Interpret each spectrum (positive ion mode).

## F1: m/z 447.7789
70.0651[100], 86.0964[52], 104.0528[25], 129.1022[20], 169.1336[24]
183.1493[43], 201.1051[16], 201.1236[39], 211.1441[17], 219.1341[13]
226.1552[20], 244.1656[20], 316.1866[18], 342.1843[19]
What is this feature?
Low-mass fragments fit 169.1336 C9H17N2O+, 129.1022 C6H13N2O+, 86.0964 C5H12N+, 70.0651 C4H8N+. Possible markers: 86.0964 (leucine or isoleucine immonium), 70.0651 (proline immonium). Retention 2.8 min.

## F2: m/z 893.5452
129.1020[37] "C6H13N2O+", 147.1126[4] "C6H15N2O2+", 169.1334[18] "C9H17N2O+", 197.1284[10] "C10H17N2O2+", 201.1233[14] "C9H17N2O3+"
226.1551[100] "C11H20N3O2+", 229.1182[6] "C10H17N2O4+", 244.1657[64] "C11H22N3O3+", 326.1715[14], 422.2768[5]
469.3135[49], 665.4343[18], 778.5168[8], 893.5436[97] "C42H73N10O11+ (precursor)"
What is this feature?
Ion formula probably C42H73N10O11+. Retention 2.8 min.

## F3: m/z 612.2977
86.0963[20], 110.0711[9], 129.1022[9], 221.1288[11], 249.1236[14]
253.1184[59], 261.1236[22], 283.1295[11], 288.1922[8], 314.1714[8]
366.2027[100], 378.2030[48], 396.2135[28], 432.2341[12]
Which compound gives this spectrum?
Losses from the precursor: C6H12O6 to 432.2341. Low-mass fragments fit 129.1022 C6H13N2O+, 110.0711 C5H8N3+, 86.0963 C5H12N+. Possible markers: 86.0963 (leucine or isoleucine immonium). Retention 2.8 min.

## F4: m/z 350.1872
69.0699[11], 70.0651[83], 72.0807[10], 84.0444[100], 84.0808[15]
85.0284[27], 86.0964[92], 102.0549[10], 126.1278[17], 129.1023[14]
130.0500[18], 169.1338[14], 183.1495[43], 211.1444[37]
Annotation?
Tentative formulas, best first: C21H24N3O2+ 0.51. The first would be C21H23N3O2 as [M+H]+. Under C21H24N3O2+: main product ions: 211.1444 C11H19N2O2+, 169.1338 C9H17N2O+, 129.1023 C6H13N2O+, 126.1278 C8H16N+, 102.0549 C4H8NO2+, 86.0964 C5H12N+, 85.0284 C4H5O2+, 84.0808 C5H10N+, 84.0444 C4H6NO+, 72.0807 C4H10N+, 70.0651 C4H8N+, 69.0699 C5H9+. Retention 2.8 min.

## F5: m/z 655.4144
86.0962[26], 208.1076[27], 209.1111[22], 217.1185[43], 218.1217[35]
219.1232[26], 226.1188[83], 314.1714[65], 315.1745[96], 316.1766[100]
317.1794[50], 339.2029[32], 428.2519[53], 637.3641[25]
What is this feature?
Low-mass fragments fit 86.0962 C5H12N+. Possible markers: 86.0962 (leucine or isoleucine immonium). Retention 2.8 min.

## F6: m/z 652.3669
86.0962[12] "C5H12N+", 208.1078[25] "C10H14N3O2+", 209.1114[10], 217.1184[50] "C9H17N2O4+", 218.1216[21]
226.1187[7] "C10H16N3O3+", 314.1713[100], 315.1744[88] "C23H23O+", 322.1784[9] "C17H20N7+", 323.1794[12] "C25H23+"
339.2031[13], 340.2058[16] "C25H26N+", 428.2590[8], 635.3583[27]
What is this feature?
C30H50N7O9+; most likely C30H49N7O9 as [M+H]+. No structure assigned. Retention 2.8 min.
Possible structures for C30H49N7O9 [M+H]+ (probability): CC(C)CC(NC(=O)C1CCCN1C(=O)C(N)CCC(N)=O)C(=O)N1CCCC1C(=O)N1CCCC1C(=O)NC(C(=O)O)C(C)O (in silico) (13%) | other (87%)

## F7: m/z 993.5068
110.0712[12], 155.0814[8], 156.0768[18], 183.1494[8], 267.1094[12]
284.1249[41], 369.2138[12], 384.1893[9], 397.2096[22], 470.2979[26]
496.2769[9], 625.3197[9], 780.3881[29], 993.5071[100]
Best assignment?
Low-mass fragments fit 156.0768 C6H10N3O2+, 110.0712 C5H8N3+. Possible markers: 110.0712 (histidine immonium). Retention 2.8 min.

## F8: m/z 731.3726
115.0884[5], 143.1204[3], 186.0907[7] "C12H12NO+", 187.0747[6] "C12H11O2+", 198.1272[5] "C14H16N+"
204.1018[9] "C12H14NO2+", 226.1231[23] "C15H16NO+", 233.1331[16], 261.1285[7], 284.1302[10] "C20H16N2+•"
301.1144[5], 301.1569[100], 464.2235[4], 561.2787[29]
What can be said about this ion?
Ion formula probably C32H52N8NaO10+. This ion alone may not settle the call. Retention 2.9 min.

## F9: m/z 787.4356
129.1022[8] "C6H13N2O+", 147.1128[14] "C6H15N2O2+", 199.1079[16] "C9H15N2O3+", 217.1340[25] "C13H17N2O+", 227.1029[25] "C10H15N2O4+"
244.1298[10], 245.1286[10] "C14H17N2O2+", 258.1454[12], 276.1562[10], 355.1981[8]
373.2092[100], 520.2770[8], 617.3303[32], 787.4329[60] "C36H60N8NaO10+ (precursor)"
Which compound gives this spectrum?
C36H60N8NaO10+; most likely C18H30N4O5 as [2M+Na]+. No structure assigned. This ion alone may not settle the call. Retention 2.9 min.

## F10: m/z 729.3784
115.0884[27], 155.0842[11], 198.1272[19] "C14H16N+", 226.1230[100] "C15H16NO+", 284.1301[41] "C20H16N2+•"
355.1684[86], 369.2208[12], 397.2170[19], 426.2439[10], 454.2392[41]
516.2770[35], 525.2773[14], 559.2842[70], 624.3480[21]
Identity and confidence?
Ion formula probably C31H53N8O12+. This ion alone may not settle the call. Retention 3.0 min.

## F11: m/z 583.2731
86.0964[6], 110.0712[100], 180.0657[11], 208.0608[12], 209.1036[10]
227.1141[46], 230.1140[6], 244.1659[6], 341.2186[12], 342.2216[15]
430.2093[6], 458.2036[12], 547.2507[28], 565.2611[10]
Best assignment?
Losses from the precursor: H2O to 565.2611, 2 H2O to 547.2507. Low-mass fragments fit 110.0712 C5H8N3+, 86.0964 C5H12N+. Possible markers: 110.0712 (histidine immonium). Tentative formulas, best first: C25H39N6O10+ 0.26. Retention 3.0 min.

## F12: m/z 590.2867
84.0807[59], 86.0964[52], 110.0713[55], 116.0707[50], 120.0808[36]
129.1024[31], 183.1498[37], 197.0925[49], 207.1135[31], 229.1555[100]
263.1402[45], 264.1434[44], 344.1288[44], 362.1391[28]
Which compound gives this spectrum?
Low-mass fragments fit 129.1024 C6H13N2O+, 120.0808 C8H10N+, 116.0707 C5H10NO2+, 110.0713 C5H8N3+, 86.0964 C5H12N+, 84.0807 C5H10N+. Possible markers: 120.0808 (phenylalanine immonium), 110.0713 (histidine immonium), 86.0964 (leucine or isoleucine immonium). Tentative formulas, best first: C33H40N3O7+ 0.09. Retention 3.0 min.

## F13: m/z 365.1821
70.0652[100] "C4H8N+", 86.0965[9] "C5H12N+", 103.0544[7] "C8H7+", 105.0336[37] "C7H5O+", 110.0714[7] "C5H8N3+"
112.0871[18] "C5H10N3+", 116.0707[7] "C5H10NO2+", 158.0927[7] "C6H12N3O2+", 173.0601[13] "C11H9O2+", 175.1194[25] "C6H15N4O2+"
226.1230[9] "C15H16NO+", 248.0923[7] "C13H14NO4+", 307.1407[43] "C14H19N4O4+ loss of C3H6O", 365.1824[11] "C17H25N4O5+ (precursor)"
Best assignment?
Ion formula probably C17H25N4O5+. Retention 3.0 min.

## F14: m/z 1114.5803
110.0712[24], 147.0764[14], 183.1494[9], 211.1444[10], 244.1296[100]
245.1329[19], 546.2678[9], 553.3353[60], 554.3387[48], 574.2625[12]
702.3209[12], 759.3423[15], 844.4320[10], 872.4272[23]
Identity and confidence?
Low-mass fragments fit 147.0764 C5H11N2O3+, 110.0712 C5H8N3+. Possible markers: 110.0712 (histidine immonium). Retention 3.1 min.

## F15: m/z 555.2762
72.0805[8] "C4H10N+", 120.0806[12] "C8H10N+", 130.0497[5] "C5H8NO3+", 136.0755[16] "C8H10NO+", 147.0763[16] "C5H11N2O3+"
183.1493[7] "C10H19N2O+", 184.1524[6], 211.1444[7] "C11H19N2O2+", 212.1475[6], 244.1295[60] "C10H18N3O4+"
245.1134[100] "C10H17N2O5+", 245.1332[23], 246.1345[34], 283.1449[11] "C17H19N2O2+"
Annotation?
Composition C24H39N6O9+; not identified further. This scan alone may not settle the call. Retention 3.2 min.

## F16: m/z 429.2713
70.0651[42] "C4H8N+", 72.0807[4], 86.0963[11] "C5H12N+", 126.1276[19] "C8H16N+", 154.1226[4] "C9H16NO+"
169.1335[36] "C9H17N2O+", 183.1492[100] "C10H19N2O+", 197.1284[10] "C10H17N2O2+", 211.1441[81] "C11H19N2O2+", 219.1342[3]
282.2179[3], 310.2126[18] "C16H28N3O3+", 316.1867[11] "C14H26N3O5+", 429.2709[7] "C20H37N4O6+ (precursor)"
Identity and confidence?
C20H37N4O6+; most likely C20H36N4O6 as [M+H]+. No structure assigned. This scan alone may not settle the call. Retention 3.2 min.
Possible structures for C20H36N4O6 [M+H]+ (probability): CCC(C)C(NC(=O)C1CCCN1C(=O)C(N)C(C)C)C(=O)NC(C(=O)O)C(C)O (in silico) (7%) | CC(C)CC(NC(=O)C1CCCN1C(=O)C(N)C(C)C)C(=O)NC(C(=O)O)C(C)O (in silico) (4%) | other (89%)

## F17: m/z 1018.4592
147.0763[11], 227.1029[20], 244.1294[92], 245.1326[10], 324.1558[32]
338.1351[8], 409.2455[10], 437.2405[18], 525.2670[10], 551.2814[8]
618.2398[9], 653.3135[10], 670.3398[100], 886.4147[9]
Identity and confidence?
Low-mass fragments fit 147.0763 C5H11N2O3+. Retention 3.2 min.

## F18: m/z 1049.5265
130.0496[3], 147.0763[10] "C5H11N2O3+", 217.1185[2], 226.1190[4], 227.1028[5] "C10H15N2O4+"
244.1294[100] "C10H18N3O4+", 314.1716[8], 315.1745[4], 357.2130[3], 379.1990[2]
428.2154[5], 524.3072[3], 525.2692[12], 1049.5199[3] "C46H73N12O16+ (precursor)"
Best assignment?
C46H73N12O16+; most likely C23H36N6O8 as [2M+H]+. No structure assigned. This ion alone may not settle the call. Retention 3.2 min.

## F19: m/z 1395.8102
183.1494[46] "C10H19N2O+", 211.1443[33] "C11H19N2O2+", 215.1393[8] "C10H19N2O3+", 217.1186[54] "C9H17N2O4+", 268.1660[15] "C13H22N3O3+"
294.1819[22] "C15H24N3O3+", 312.1924[90], 318.1664[39], 365.2187[9], 383.2300[20]
464.2868[9], 482.2973[77], 528.3027[100], 698.4074[79]
Which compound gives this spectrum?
C64H111N14O20+; most likely C32H55N7O10 as [2M+H]+. No structure assigned. This ion alone may not settle the call. Retention 3.2 min.

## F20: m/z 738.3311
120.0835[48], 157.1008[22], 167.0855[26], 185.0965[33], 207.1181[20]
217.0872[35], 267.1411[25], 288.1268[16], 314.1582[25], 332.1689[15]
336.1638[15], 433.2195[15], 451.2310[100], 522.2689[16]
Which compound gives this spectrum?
Low-mass fragments fit 157.1008 C12H13+. Retention 3.2 min.

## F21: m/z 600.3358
84.0807[10] "C5H10N+", 86.0964[22] "C5H12N+", 110.0712[21] "C5H8N3+", 115.0865[9] "C5H11N2O+", 127.0867[6] "C6H11N2O+"
129.1023[26] "C6H13N2O+", 147.0764[13] "C5H11N2O3+", 155.0815[5] "C7H11N2O2+", 183.1495[7] "C10H19N2O+", 198.1241[6] "C9H16N3O2+"
226.1192[37] "C10H16N3O3+", 229.1551[5] "C11H21N2O3+", 244.1297[100], 400.2202[28] "C17H30N5O6+"
What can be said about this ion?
C26H46N7O9+; most likely C26H45N7O9 as [M+H]+. No structure assigned. This scan alone may not settle the call. Retention 3.3 min.

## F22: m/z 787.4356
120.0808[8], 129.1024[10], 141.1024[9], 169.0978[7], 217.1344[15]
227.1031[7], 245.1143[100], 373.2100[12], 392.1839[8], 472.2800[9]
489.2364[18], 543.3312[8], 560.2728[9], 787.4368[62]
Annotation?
Low-mass fragments fit 141.1024 C7H13N2O+, 129.1024 C6H13N2O+, 120.0808 C8H10N+. Retention 3.3 min.

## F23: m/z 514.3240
70.0652[59] "C4H8N+", 72.0808[14] "C4H10N+", 86.0965[16] "C5H12N+", 110.0713[7] "C5H8N3+", 169.1338[10] "C9H17N2O+"
171.1494[29] "C9H19N2O+", 183.1495[16] "C10H19N2O+", 187.1080[10] "C8H15N2O3+", 197.1287[14] "C10H17N2O2+", 199.1443[23] "C10H19N2O2+"
203.1029[100] "C8H15N2O4+", 211.1443[8] "C11H19N2O2+", 244.1295[7] "C10H18N3O4+", 316.1870[11] "C14H26N3O5+"
What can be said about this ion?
Ion formula probably C24H44N5O7+. Retention 3.4 min.

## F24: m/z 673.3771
84.0441[11] "C4H6NO+", 86.0961[43] "C5H12N+", 102.0546[12] "C4H8NO2+", 129.1019[8] "C6H13N2O+", 183.1489[14] "C10H19N2O+"
187.1439[11] "C9H19N2O2+", 197.1281[79] "C10H17N2O2+", 215.1389[20] "C10H19N2O3+", 217.1182[100] "C9H17N2O4+", 226.1185[8] "C10H16N3O3+"
326.1709[69] "C15H24N3O5+", 344.1812[44] "C15H26N3O6+", 429.2708[16], 457.2658[21]
What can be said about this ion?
Ion formula probably C30H53N6O11+. Retention 3.5 min.
Possible structures for C30H52N6O11 [M+H]+ (probability): CCC(C)C(NC(=O)C(C)NC(=O)C(NC(=O)C(CCC(=O)O)NC(=O)C(CCC(=O)O)NC(=O)C(N)CC(C)C)C(C)C)C(=O)O (5%) | CCC(C)C(N)C(=O)NC(C(=O)NC(CCC(=O)O)C(=O)NC(C(=O)N1CCCC1C(=O)NC(C(=O)O)C(C)O)C(C)CC)C(C)O (in silico) (5%) | CCC(C)C(N)C(=O)NC(C(=O)NC(CCC(=O)O)C(=O)NC(CC(C)C)C(=O)N1CCCC1C(=O)NC(C(=O)O)C(C)O)C(C)O (in silico) (4%) | CC(C)CC(NC(=O)C(CC(=O)O)NC(=O)C(C)NC(=O)C(CC(C)C)NC(=O)C(CC(C)C)NC(=O)C(N)CCC(=O)O)C(=O)O (4%) | other (82%)

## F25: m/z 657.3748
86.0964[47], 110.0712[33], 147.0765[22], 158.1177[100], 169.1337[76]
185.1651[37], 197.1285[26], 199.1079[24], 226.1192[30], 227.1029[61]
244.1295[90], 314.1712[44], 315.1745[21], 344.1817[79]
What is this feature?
Low-mass fragments fit 169.1337 C9H17N2O+, 158.1177 C8H16NO2+, 147.0765 C5H11N2O3+, 110.0712 C5H8N3+, 86.0964 C5H12N+. Possible markers: 110.0712 (histidine immonium), 86.0964 (leucine or isoleucine immonium). Retention 3.5 min.

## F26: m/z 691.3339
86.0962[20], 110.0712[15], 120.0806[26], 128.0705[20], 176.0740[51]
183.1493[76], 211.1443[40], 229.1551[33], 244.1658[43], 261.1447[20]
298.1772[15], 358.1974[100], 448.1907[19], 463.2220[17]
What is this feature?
Low-mass fragments fit 128.0705 C6H10NO2+, 120.0806 C8H10N+, 110.0712 C5H8N3+, 86.0962 C5H12N+. Possible markers: 120.0806 (phenylalanine immonium), 86.0962 (leucine or isoleucine immonium). Retention 3.5 min.

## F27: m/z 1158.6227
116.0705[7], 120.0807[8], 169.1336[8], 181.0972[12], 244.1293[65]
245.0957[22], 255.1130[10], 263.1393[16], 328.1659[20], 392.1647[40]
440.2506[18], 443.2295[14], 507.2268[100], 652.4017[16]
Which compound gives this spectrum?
Low-mass fragments fit 169.1336 C9H17N2O+, 120.0807 C8H10N+, 116.0705 C5H10NO2+. Retention 3.5 min.

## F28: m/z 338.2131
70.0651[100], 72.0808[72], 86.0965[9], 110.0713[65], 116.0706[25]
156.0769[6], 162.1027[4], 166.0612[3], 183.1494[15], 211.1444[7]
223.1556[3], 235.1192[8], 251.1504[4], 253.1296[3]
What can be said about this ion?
Low-mass fragments fit 116.0706 C5H10NO2+, 110.0713 C5H8N3+, 86.0965 C5H12N+, 72.0808 C4H10N+, 70.0651 C4H8N+. Possible markers: 110.0713 (histidine immonium), 70.0651 (proline immonium). Retention 3.6 min.

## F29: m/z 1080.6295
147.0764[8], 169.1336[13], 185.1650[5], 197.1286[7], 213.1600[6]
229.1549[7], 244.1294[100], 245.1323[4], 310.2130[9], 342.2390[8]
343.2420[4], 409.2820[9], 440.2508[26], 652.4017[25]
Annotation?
Low-mass fragments fit 169.1336 C9H17N2O+, 147.0764 C5H11N2O3+. Retention 3.6 min.

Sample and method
Source: Escherichia coli
Instrument: Orbitrap ID-X
Run details: method: Orbitrap ID-X LC-MS/MS; extract: XAD resin; medium: LB
Project: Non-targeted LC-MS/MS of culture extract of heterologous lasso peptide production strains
